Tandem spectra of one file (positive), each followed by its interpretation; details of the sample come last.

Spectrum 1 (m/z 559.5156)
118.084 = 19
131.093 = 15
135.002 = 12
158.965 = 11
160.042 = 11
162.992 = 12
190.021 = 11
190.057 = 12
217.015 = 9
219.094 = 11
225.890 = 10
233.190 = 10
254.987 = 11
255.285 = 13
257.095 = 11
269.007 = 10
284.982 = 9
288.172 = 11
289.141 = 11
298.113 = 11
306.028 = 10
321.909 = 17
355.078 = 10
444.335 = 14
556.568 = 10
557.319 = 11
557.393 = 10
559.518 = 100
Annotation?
Tentative composition C34H68N2NaO2+. This ion alone may not settle the call. It comes off at 11.6 min.

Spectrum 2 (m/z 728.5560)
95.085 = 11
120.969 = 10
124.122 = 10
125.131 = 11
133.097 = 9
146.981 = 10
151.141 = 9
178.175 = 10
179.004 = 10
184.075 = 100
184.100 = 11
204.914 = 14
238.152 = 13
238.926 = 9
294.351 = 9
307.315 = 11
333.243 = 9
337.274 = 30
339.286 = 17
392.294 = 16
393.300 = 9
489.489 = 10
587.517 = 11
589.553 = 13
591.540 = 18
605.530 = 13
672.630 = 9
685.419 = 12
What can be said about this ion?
Tentatively the lipid PE O-36:3 (C41H78NO7P, [M+H]+). This scan alone may not settle the call. It comes off at 9.3 min.
Fragment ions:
  589.553: C39H73O3+
  393.300: C24H41O4+
  339.286: C21H39O3+
  337.274: C21H37O3+
  333.243: C21H33O3+
  125.131: C9H17+
  120.969: C2H2O4P+
  95.085: C7H11+

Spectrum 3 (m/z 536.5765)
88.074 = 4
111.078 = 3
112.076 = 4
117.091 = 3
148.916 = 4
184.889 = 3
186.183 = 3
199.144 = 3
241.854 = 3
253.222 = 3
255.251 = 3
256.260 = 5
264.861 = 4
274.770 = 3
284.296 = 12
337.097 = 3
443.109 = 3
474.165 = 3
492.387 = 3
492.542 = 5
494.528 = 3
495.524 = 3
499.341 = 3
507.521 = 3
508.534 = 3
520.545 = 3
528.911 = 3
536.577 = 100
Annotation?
Tentative composition C36H74NO+. It comes off at 10.2 min.

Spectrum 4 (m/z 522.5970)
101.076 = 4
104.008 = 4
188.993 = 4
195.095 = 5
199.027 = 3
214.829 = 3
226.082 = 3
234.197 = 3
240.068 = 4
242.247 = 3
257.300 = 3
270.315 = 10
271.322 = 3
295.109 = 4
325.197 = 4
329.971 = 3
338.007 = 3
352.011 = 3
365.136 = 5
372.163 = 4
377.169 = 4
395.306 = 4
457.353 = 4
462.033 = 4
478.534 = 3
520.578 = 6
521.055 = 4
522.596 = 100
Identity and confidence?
Tentative composition C36H76N+. It comes off at 9.6 min.

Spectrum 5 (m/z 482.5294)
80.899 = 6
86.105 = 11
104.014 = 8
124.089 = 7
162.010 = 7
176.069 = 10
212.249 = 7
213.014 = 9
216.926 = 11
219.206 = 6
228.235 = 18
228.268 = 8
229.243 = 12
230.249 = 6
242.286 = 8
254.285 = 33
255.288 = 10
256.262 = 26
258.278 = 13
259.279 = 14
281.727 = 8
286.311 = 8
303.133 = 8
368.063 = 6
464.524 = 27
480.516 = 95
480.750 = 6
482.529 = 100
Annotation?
Tentative formulas, best first: C32H68NO+ 0.37. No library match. It comes off at 11.7 min.

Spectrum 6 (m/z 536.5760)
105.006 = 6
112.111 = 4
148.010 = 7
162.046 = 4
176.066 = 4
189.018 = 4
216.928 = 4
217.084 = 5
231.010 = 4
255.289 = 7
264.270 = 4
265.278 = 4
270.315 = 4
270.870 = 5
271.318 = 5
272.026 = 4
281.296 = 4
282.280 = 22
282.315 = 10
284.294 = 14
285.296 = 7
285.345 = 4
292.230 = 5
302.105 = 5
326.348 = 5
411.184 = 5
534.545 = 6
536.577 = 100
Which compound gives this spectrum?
Tentative composition C36H74NO+. This scan alone may not settle the call. It comes off at 12.6 min.

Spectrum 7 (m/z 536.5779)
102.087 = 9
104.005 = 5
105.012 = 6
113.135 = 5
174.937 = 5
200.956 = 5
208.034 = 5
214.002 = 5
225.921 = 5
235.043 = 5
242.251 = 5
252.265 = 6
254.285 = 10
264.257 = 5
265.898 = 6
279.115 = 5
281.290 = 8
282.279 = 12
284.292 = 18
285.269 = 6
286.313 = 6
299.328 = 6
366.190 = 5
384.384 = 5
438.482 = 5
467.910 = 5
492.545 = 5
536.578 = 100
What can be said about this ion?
Tentative composition C36H74NO+. This scan alone may not settle the call. It comes off at 12.5 min.

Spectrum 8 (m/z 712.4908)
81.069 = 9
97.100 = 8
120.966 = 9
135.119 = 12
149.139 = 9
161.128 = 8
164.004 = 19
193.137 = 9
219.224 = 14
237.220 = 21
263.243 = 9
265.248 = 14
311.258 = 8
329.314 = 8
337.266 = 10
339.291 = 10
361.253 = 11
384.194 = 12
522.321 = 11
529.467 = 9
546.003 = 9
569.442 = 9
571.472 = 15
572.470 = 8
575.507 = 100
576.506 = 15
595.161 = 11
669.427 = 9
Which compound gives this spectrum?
Tentative composition C39H71NO8P+. This scan alone may not settle the call. It comes off at 8.5 min.

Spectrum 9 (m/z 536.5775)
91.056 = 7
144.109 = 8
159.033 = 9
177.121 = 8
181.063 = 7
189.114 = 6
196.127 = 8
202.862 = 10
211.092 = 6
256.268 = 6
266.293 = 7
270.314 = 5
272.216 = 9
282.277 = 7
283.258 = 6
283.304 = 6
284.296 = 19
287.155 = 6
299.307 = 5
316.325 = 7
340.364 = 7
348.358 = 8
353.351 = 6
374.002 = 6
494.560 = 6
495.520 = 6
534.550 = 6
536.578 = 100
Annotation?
Tentative composition C36H74NO+. This scan alone may not settle the call. It comes off at 9.1 min.

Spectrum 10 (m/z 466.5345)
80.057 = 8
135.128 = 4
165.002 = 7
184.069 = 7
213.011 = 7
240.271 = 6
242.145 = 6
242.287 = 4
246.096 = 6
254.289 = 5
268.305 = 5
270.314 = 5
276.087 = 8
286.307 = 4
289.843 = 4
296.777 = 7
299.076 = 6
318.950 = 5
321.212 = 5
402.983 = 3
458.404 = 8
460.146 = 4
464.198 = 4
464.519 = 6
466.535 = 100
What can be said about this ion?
Tentative composition C32H68N+. This scan alone may not settle the call. It comes off at 9.7 min.

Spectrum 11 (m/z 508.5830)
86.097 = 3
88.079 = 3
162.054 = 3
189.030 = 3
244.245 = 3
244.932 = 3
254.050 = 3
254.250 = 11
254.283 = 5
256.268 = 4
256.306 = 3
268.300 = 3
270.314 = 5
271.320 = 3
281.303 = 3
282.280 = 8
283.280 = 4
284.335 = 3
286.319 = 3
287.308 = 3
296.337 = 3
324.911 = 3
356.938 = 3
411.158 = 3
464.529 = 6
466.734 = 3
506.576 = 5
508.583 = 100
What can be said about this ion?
Tentative composition C35H74N+. This scan alone may not settle the call. It comes off at 12.3 min.

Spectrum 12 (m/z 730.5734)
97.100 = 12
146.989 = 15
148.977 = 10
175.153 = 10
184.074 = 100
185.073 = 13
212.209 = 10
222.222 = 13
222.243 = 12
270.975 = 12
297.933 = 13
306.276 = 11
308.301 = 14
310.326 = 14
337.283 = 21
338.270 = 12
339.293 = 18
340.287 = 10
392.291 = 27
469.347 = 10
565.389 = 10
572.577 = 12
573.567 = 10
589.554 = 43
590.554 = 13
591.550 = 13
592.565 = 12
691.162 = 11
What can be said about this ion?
Tentative composition C41H81NO7P+. Class: Glycerophospholipids. It comes off at 8.7 min.
Fragment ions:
  592.565: C38H74NO3+
  589.554: C39H73O3+
  572.577: C39H74NO+
  338.270: C20H36NO3+
  337.283: C18H42O3P+
  306.276: C20H36NO+
  222.222: C15H28N+
  97.100: C7H13+

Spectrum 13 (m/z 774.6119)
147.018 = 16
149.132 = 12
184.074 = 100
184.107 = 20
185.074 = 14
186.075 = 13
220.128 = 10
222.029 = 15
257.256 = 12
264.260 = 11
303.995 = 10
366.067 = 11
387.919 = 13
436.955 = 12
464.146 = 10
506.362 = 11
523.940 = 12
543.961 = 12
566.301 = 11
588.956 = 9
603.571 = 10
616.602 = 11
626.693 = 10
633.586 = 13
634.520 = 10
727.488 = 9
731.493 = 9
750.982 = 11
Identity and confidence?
Tentative composition C42H85N3O7P+. This ion alone may not settle the call. It comes off at 7.5 min.
Fragment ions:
  634.520: C35H73NO6P+
  506.362: C26H53NO6P+
  257.256: C15H33N2O+
  220.128: C8H18N3O4+
  186.075: C8H12NO4+
  184.107: C8H14N3O2+
  149.132: C11H17+

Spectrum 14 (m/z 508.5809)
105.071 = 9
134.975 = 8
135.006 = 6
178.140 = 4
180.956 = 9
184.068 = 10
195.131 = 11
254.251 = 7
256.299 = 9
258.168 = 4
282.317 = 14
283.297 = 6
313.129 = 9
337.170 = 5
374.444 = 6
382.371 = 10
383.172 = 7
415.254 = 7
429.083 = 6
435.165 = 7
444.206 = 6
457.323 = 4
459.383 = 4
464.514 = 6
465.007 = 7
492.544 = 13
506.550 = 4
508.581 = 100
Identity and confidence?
Tentative composition C35H74N+. It comes off at 9.3 min.

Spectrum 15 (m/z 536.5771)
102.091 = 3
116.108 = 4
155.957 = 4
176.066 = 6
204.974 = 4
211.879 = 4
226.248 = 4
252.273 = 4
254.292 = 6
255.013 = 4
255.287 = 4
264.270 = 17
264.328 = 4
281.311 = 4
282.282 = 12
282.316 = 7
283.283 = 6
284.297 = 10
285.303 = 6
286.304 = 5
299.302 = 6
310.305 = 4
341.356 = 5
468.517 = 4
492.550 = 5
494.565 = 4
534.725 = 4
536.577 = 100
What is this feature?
Tentative composition C36H74NO+. This scan alone may not settle the call. It comes off at 12.6 min.

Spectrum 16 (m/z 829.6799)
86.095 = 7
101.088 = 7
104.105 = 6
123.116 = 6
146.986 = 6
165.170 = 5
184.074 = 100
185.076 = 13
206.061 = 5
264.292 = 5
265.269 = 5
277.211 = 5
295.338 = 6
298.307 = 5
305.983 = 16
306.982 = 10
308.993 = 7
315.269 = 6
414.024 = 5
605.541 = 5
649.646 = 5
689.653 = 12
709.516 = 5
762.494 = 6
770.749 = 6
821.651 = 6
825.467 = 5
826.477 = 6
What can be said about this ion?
Tentative composition C47H94N2O7P+. It comes off at 10.1 min.
Fragment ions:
  315.269: C22H35O+
  298.307: C19H40NO+
  277.211: C13H29N2O4+
  206.061: C14H8NO+
  123.116: C9H15+
  104.105: C5H14NO+
  86.095: C5H12N+

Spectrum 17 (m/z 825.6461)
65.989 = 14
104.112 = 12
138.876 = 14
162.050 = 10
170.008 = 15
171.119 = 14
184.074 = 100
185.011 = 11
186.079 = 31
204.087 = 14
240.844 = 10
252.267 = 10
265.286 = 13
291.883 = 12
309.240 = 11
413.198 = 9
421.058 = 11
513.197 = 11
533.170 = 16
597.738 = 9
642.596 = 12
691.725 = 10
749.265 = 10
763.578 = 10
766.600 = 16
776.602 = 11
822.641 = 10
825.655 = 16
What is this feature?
Tentative composition C47H90N2O7P+. It comes off at 7.7 min.

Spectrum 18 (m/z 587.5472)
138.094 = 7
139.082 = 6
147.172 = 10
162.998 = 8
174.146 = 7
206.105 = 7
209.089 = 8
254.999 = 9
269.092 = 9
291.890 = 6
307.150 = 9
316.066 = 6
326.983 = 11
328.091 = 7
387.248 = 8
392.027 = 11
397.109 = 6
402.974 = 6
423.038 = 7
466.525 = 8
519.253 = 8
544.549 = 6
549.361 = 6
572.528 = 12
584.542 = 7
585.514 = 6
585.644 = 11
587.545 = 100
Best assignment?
Tentative composition C36H72N2NaO2+. This ion alone may not settle the call. It comes off at 11.1 min.

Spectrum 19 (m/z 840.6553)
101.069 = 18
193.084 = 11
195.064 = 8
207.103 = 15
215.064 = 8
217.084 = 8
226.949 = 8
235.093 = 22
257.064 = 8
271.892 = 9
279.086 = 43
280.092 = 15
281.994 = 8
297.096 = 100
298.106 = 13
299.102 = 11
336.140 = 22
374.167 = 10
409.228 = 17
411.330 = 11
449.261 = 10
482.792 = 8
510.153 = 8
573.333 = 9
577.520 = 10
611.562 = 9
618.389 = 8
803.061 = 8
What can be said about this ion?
Likely formula C48H86O10 ([M+NH4]+, ion C48H90NO10+). This scan alone may not settle the call. It comes off at 12.5 min.
Fragment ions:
  611.562: C38H75O5+
  577.520: C37H69O4+
  298.106: C17H16NO4+
  297.096: C14H17O7+
  279.086: C14H15O6+
  257.064: C11H13O7+
  217.084: C13H13O3+
  195.064: C10H11O4+
  193.084: C11H13O3+

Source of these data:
Species named by the depositors: Homo sapiens
Acquired on: maXis
Preparation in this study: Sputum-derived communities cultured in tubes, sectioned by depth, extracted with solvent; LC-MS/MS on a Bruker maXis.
Material: sputum culture section
Data set: 3D WinCF Tubes
